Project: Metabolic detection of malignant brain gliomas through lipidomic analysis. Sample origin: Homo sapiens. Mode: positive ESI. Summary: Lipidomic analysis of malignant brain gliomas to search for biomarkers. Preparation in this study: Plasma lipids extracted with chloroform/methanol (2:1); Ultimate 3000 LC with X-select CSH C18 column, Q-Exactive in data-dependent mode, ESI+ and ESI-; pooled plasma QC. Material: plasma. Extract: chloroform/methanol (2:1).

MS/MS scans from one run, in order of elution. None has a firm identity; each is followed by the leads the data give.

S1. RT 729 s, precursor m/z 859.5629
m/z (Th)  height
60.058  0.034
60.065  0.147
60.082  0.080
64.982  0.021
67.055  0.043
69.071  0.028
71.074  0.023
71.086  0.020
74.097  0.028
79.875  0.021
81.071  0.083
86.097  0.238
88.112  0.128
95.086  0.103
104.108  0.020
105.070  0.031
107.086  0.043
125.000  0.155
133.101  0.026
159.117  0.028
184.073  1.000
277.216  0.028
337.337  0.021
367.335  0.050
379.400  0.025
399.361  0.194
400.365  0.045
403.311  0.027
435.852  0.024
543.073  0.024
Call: By mass alone: 95.086 C7H11+, 88.112 C5H14N+, 86.097 C5H12N+, 81.071 C6H9+, 60.082 C3H10N+.

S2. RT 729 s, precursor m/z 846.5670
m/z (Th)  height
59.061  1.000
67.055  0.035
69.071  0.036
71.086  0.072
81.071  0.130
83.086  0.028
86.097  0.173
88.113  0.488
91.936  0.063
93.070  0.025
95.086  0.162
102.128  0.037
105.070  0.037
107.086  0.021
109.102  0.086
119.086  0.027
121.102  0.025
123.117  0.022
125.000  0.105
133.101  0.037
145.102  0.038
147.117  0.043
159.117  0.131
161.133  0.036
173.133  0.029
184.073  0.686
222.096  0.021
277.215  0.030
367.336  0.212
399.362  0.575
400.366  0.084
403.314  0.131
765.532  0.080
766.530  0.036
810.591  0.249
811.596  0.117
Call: Neutral losses: HCl to 810.591. By mass alone: 159.117 C12H15+, 109.102 C8H13+, 95.086 C7H11+, 88.113 C5H14N+, 86.097 C5H12N+, 81.071 C6H9+, 71.086 C5H11+, 59.061 C2H7N2+.

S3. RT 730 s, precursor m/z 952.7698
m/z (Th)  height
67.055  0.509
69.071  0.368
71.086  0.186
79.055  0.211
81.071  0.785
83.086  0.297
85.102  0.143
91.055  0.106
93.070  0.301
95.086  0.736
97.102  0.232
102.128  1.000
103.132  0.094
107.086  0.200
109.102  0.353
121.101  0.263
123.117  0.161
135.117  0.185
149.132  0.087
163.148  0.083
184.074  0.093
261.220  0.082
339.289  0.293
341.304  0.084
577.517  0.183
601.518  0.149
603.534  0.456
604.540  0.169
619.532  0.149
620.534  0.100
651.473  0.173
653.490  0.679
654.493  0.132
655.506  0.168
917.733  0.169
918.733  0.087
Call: Neutral losses: H2O + NH3 to 917.733. By mass alone: 135.117 C10H15+, 123.117 C9H15+, 121.101 C9H13+, 109.102 C8H13+, 107.086 C8H11+, 102.128 C6H16N+, 97.102 C7H13+, 95.086 C7H11+, 93.070 C7H9+, 91.055 C7H7+, 85.102 C6H13+, 83.086 C6H11+, 81.071 C6H9+, 79.055 C6H7+, 71.086 C5H11+, 69.071 C5H9+, 67.055 C5H7+.
